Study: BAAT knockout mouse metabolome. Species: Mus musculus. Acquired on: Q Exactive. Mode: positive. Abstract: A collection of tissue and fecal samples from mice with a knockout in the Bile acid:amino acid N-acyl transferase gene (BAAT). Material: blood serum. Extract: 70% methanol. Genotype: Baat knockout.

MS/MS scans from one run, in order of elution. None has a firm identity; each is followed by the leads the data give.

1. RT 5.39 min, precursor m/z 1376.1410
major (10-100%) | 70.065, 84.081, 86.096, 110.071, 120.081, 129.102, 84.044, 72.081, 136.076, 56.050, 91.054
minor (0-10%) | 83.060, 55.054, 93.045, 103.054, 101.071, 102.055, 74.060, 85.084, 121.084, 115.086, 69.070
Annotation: Low-mass fragments fit 136.076 C8H10NO+, 129.102 C6H13N2O+, 120.081 C8H10N+, 110.071 C5H8N3+, 103.054 C8H7+, 102.055 C4H8NO2+, 101.071 C4H9N2O+, 93.045 C5H5N2+, 91.054 C7H7+, 86.096 C5H12N+, 84.081 C5H10N+, 84.044 C4H6NO+, 83.060 C4H7N2+, 72.081 C4H10N+, 70.065 C4H8N+, 56.050 C3H6N+, 55.054 C4H7+. Commonly read as 136.076 (tyrosine immonium), 120.081 (phenylalanine immonium), 110.071 (histidine immonium), though other structures fit. No confident formula. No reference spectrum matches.

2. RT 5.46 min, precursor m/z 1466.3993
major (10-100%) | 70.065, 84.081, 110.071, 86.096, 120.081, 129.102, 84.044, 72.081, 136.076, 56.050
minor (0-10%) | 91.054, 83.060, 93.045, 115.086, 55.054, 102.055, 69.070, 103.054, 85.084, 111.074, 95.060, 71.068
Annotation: Low-mass fragments fit 129.102 C6H13N2O+, 120.081 C8H10N+, 115.086 C5H11N2O+, 110.071 C5H8N3+, 103.054 C8H7+, 102.055 C4H8NO2+, 93.045 C5H5N2+, 91.054 C7H7+, 86.096 C5H12N+, 84.081 C5H10N+, 84.044 C4H6NO+, 83.060 C4H7N2+, 72.081 C4H10N+, 70.065 C4H8N+, 69.070 C5H9+, 56.050 C3H6N+, 55.054 C4H7+. Commonly read as 120.081 (phenylalanine immonium), 110.071 (histidine immonium), 86.096 (leucine or isoleucine immonium), though other structures fit. No confident formula. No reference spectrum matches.

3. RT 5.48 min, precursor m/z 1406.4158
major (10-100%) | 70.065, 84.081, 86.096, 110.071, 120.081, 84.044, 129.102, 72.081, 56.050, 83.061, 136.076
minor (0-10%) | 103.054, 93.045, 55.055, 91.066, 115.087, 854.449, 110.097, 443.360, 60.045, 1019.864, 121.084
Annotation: Low-mass fragments fit 136.076 C8H10NO+, 129.102 C6H13N2O+, 120.081 C8H10N+, 115.087 C5H11N2O+, 110.071 C5H8N3+, 103.054 C8H7+, 93.045 C5H5N2+, 86.096 C5H12N+, 84.081 C5H10N+, 84.044 C4H6NO+, 83.061 C4H7N2+, 72.081 C4H10N+, 70.065 C4H8N+, 60.045 C2H6NO+, 56.050 C3H6N+, 55.055 C4H7+. Commonly read as 120.081 (phenylalanine immonium), 110.071 (histidine immonium), 86.096 (leucine or isoleucine immonium), though other structures fit. No confident formula. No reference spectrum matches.

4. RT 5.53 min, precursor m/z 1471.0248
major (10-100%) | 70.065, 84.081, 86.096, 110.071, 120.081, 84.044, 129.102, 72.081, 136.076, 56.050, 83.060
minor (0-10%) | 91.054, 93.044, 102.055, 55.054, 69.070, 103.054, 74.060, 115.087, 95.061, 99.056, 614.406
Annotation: Low-mass fragments fit 136.076 C8H10NO+, 129.102 C6H13N2O+, 120.081 C8H10N+, 115.087 C5H11N2O+, 110.071 C5H8N3+, 103.054 C8H7+, 102.055 C4H8NO2+, 99.056 C4H7N2O+, 95.061 C5H7N2+, 93.044 C5H5N2+, 91.054 C7H7+, 86.096 C5H12N+, 84.081 C5H10N+, 84.044 C4H6NO+, 83.060 C4H7N2+, 74.060 C3H8NO+, 72.081 C4H10N+, 70.065 C4H8N+, 69.070 C5H9+, 56.050 C3H6N+, 55.054 C4H7+. Commonly read as 136.076 (tyrosine immonium), 120.081 (phenylalanine immonium), 110.071 (histidine immonium), though other structures fit. No confident formula. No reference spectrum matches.

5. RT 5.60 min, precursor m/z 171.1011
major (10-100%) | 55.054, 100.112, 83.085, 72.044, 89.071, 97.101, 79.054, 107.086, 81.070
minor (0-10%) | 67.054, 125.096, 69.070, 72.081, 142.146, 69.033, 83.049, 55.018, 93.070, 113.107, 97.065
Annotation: Ion C9H15O3+, likely [M+H]+ of C9H14O3; structure open. Confidence 0.75.
Annotated peaks: 55.018 = C3H3O+; 55.054 = C4H7+; 67.054 = C5H7+; 69.033 = C4H5O+; 69.070 = C5H9+; 79.054 = C6H7+; 81.070 = C6H9+; 83.049 = C5H7O+; 83.085 = C6H11+; 93.070 = C7H9+; 97.101 = C7H13+; 107.086 = C8H11+; 125.096 = C8H13O+

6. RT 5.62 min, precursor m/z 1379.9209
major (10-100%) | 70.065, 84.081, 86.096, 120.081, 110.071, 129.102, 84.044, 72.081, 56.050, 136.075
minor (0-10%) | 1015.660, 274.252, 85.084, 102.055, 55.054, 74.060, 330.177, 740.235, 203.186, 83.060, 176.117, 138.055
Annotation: Low-mass fragments fit 138.055 C7H8NO2+, 136.075 C8H10NO+, 129.102 C6H13N2O+, 120.081 C8H10N+, 110.071 C5H8N3+, 102.055 C4H8NO2+, 86.096 C5H12N+, 84.081 C5H10N+, 84.044 C4H6NO+, 83.060 C4H7N2+, 74.060 C3H8NO+, 72.081 C4H10N+, 70.065 C4H8N+, 56.050 C3H6N+, 55.054 C4H7+. Commonly read as 136.075 (tyrosine immonium), 120.081 (phenylalanine immonium), 110.071 (histidine immonium), though other structures fit. No confident formula. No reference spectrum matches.

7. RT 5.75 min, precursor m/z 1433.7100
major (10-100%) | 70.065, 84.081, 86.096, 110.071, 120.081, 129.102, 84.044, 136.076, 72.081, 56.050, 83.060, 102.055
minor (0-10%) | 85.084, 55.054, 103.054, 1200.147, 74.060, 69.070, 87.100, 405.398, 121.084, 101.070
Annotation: Low-mass fragments fit 136.076 C8H10NO+, 129.102 C6H13N2O+, 120.081 C8H10N+, 110.071 C5H8N3+, 103.054 C8H7+, 102.055 C4H8NO2+, 86.096 C5H12N+, 84.081 C5H10N+, 84.044 C4H6NO+, 83.060 C4H7N2+, 74.060 C3H8NO+, 72.081 C4H10N+, 70.065 C4H8N+, 69.070 C5H9+, 56.050 C3H6N+, 55.054 C4H7+. Commonly read as 136.076 (tyrosine immonium), 120.081 (phenylalanine immonium), 110.071 (histidine immonium), though other structures fit. No confident formula. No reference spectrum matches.

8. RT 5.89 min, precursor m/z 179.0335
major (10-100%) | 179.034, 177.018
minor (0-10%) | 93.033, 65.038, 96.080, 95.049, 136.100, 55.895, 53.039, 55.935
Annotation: The ion is C9H7O4+.

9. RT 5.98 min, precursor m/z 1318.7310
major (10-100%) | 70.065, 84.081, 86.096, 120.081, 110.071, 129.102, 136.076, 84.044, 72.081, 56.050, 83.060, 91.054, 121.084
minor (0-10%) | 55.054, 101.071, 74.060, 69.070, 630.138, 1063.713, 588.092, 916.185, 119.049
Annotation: Low-mass fragments fit 136.076 C8H10NO+, 129.102 C6H13N2O+, 120.081 C8H10N+, 119.049 C8H7O+, 110.071 C5H8N3+, 101.071 C4H9N2O+, 91.054 C7H7+, 86.096 C5H12N+, 84.081 C5H10N+, 84.044 C4H6NO+, 83.060 C4H7N2+, 74.060 C3H8NO+, 72.081 C4H10N+, 70.065 C4H8N+, 69.070 C5H9+, 56.050 C3H6N+, 55.054 C4H7+. Commonly read as 136.076 (tyrosine immonium), 120.081 (phenylalanine immonium), 110.071 (histidine immonium), though other structures fit. No confident formula. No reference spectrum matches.

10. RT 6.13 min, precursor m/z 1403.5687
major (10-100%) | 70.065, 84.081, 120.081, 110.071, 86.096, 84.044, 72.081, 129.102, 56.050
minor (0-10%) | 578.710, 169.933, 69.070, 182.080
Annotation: Low-mass fragments fit 129.102 C6H13N2O+, 120.081 C8H10N+, 110.071 C5H8N3+, 86.096 C5H12N+, 84.081 C5H10N+, 84.044 C4H6NO+, 72.081 C4H10N+, 70.065 C4H8N+, 69.070 C5H9+, 56.050 C3H6N+. Commonly read as 120.081 (phenylalanine immonium), 110.071 (histidine immonium), 86.096 (leucine or isoleucine immonium), though other structures fit. No confident formula. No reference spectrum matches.

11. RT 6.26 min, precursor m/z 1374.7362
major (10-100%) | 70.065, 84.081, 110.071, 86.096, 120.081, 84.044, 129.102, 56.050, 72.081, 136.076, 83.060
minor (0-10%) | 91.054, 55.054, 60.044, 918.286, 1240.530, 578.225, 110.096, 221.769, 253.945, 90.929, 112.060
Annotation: Low-mass fragments fit 136.076 C8H10NO+, 129.102 C6H13N2O+, 120.081 C8H10N+, 110.096 C7H12N+, 110.071 C5H8N3+, 91.054 C7H7+, 86.096 C5H12N+, 84.081 C5H10N+, 84.044 C4H6NO+, 83.060 C4H7N2+, 72.081 C4H10N+, 70.065 C4H8N+, 60.044 C2H6NO+, 56.050 C3H6N+, 55.054 C4H7+. Commonly read as 120.081 (phenylalanine immonium), 110.071 (histidine immonium), 86.096 (leucine or isoleucine immonium), though other structures fit. No confident formula. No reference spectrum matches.

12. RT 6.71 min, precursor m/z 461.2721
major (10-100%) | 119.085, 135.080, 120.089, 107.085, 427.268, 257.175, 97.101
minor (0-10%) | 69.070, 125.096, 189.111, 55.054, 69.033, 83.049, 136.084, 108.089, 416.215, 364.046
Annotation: Ion formula probably C26H38NO6+. What was isolated is the M+1 isotope of that ion. Confidence 0.57.

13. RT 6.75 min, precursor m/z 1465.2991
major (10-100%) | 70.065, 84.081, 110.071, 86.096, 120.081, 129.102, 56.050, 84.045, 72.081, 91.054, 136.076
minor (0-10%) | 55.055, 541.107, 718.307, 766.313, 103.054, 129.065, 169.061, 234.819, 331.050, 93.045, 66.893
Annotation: Low-mass fragments fit 129.102 C6H13N2O+, 129.065 C5H9N2O2+, 120.081 C8H10N+, 110.071 C5H8N3+, 103.054 C8H7+, 93.045 C5H5N2+, 91.054 C7H7+, 86.096 C5H12N+, 84.081 C5H10N+, 84.045 C4H6NO+, 72.081 C4H10N+, 70.065 C4H8N+, 56.050 C3H6N+, 55.055 C4H7+. Commonly read as 120.081 (phenylalanine immonium), 110.071 (histidine immonium), 86.096 (leucine or isoleucine immonium), though other structures fit. No confident formula. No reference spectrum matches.

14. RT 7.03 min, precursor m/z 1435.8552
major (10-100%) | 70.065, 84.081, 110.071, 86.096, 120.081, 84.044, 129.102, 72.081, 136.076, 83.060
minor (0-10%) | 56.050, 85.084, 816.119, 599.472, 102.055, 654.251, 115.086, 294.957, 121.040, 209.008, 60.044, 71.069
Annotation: Low-mass fragments fit 136.076 C8H10NO+, 129.102 C6H13N2O+, 120.081 C8H10N+, 110.071 C5H8N3+, 102.055 C4H8NO2+, 86.096 C5H12N+, 84.081 C5H10N+, 84.044 C4H6NO+, 83.060 C4H7N2+, 72.081 C4H10N+, 70.065 C4H8N+, 56.050 C3H6N+. Commonly read as 120.081 (phenylalanine immonium), 110.071 (histidine immonium), 86.096 (leucine or isoleucine immonium), though other structures fit. No confident formula. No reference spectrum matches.

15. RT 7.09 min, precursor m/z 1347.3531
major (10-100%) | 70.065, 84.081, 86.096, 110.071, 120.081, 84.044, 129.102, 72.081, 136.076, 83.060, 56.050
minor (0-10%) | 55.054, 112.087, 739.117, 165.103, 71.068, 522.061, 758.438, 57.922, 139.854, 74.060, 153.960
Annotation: Low-mass fragments fit 136.076 C8H10NO+, 129.102 C6H13N2O+, 120.081 C8H10N+, 112.087 C5H10N3+, 110.071 C5H8N3+, 86.096 C5H12N+, 84.081 C5H10N+, 84.044 C4H6NO+, 83.060 C4H7N2+, 72.081 C4H10N+, 70.065 C4H8N+, 56.050 C3H6N+, 55.054 C4H7+. Commonly read as 136.076 (tyrosine immonium), 120.081 (phenylalanine immonium), 110.071 (histidine immonium), though other structures fit. No confident formula. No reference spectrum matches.

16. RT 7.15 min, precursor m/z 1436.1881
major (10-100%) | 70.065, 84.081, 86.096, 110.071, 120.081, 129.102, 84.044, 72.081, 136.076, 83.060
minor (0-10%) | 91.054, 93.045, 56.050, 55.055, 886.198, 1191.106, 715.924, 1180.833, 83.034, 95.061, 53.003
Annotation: Low-mass fragments fit 136.076 C8H10NO+, 129.102 C6H13N2O+, 120.081 C8H10N+, 110.071 C5H8N3+, 95.061 C5H7N2+, 93.045 C5H5N2+, 91.054 C7H7+, 86.096 C5H12N+, 84.081 C5H10N+, 84.044 C4H6NO+, 83.060 C4H7N2+, 72.081 C4H10N+, 70.065 C4H8N+, 56.050 C3H6N+, 55.055 C4H7+. Commonly read as 136.076 (tyrosine immonium), 120.081 (phenylalanine immonium), 110.071 (histidine immonium), though other structures fit. No confident formula. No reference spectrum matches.

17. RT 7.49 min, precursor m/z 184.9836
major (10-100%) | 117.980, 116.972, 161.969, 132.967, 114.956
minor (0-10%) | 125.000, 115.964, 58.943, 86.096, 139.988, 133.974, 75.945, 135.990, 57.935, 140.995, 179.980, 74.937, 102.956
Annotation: Reads as inorganic or metal-containing ion. Confidence 0.80.

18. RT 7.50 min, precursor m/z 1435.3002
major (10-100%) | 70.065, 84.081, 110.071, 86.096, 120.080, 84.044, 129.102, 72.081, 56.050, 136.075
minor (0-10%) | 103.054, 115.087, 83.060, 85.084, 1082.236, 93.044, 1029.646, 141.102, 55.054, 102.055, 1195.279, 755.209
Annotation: Low-mass fragments fit 141.102 C7H13N2O+, 136.075 C8H10NO+, 129.102 C6H13N2O+, 120.080 C8H10N+, 115.087 C5H11N2O+, 110.071 C5H8N3+, 103.054 C8H7+, 102.055 C4H8NO2+, 93.044 C5H5N2+, 86.096 C5H12N+, 84.081 C5H10N+, 84.044 C4H6NO+, 83.060 C4H7N2+, 72.081 C4H10N+, 70.065 C4H8N+, 56.050 C3H6N+, 55.054 C4H7+. Commonly read as 120.080 (phenylalanine immonium), 110.071 (histidine immonium), 86.096 (leucine or isoleucine immonium), though other structures fit. No confident formula. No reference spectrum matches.

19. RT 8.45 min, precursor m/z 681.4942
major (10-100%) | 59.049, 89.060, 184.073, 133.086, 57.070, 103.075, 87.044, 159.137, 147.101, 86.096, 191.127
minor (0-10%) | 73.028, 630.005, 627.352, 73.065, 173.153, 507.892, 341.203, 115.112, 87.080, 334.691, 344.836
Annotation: Low-mass fragments fit 173.153 C10H21O2+, 147.101 C7H15O3+, 133.086 C6H13O3+, 103.075 C5H11O2+, 89.060 C4H9O2+, 87.080 C5H11O+, 87.044 C4H7O2+, 86.096 C5H12N+, 73.065 C4H9O+, 73.028 C3H5O2+, 59.049 C3H7O+, 57.070 C4H9+. Commonly read as 133.086 (polyethylene glycol unit), 89.060 (polyethylene glycol unit), though other structures fit. No confident formula. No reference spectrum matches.

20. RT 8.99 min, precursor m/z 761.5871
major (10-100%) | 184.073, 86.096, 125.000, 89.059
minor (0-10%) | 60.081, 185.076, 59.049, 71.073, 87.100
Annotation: Probably PC 34:1, C42H82NO8P, as [M+H]+. What was isolated is the M+1 isotope of that ion. Confidence 0.86.

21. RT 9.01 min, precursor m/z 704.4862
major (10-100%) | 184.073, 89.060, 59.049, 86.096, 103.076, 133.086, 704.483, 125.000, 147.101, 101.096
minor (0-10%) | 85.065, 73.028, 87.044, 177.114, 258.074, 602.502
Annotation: Ion formula probably C37H71NO9P+. Another ion of the same compound would help confirm this. Confidence 0.74.
Annotated peaks: 59.049 = C3H7O+; 73.028 = C3H5O2+; 85.065 = C5H9O+; 86.096 = C5H12N+; 87.044 = C4H7O2+; 101.096 = C6H13O+; 103.076 = C5H11O2+; 125.000 = C2H6O4P+; 147.101 = C7H15O3+; 184.073 = C5H15NO4P+; 258.074 = C7H17NO7P+; 704.483 = C37H71NO9P+ (precursor)

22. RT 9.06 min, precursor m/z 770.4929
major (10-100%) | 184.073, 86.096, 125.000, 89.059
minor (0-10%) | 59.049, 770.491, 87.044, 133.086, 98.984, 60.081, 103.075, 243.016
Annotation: Ion formula probably C41H73NO10P+. Confidence 0.72.
Annotated peaks: 59.049 = C3H7O+; 86.096 = C5H12N+; 87.044 = C4H7O2+; 125.000 = C2H6O4P+; 184.073 = C5H15NO4P+; 770.491 = C41H73NO10P+ (precursor)
